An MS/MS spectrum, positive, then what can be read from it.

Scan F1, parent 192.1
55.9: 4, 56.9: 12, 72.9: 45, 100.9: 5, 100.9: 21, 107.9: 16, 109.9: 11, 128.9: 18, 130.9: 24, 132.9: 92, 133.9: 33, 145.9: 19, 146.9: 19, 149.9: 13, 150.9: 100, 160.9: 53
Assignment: Likely inorganic or metal-containing ion. A better scan would help confirm this. Retention 8 s.

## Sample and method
Acquired on: ABI Sciex 5600 TripleTOF
Run type: standard
This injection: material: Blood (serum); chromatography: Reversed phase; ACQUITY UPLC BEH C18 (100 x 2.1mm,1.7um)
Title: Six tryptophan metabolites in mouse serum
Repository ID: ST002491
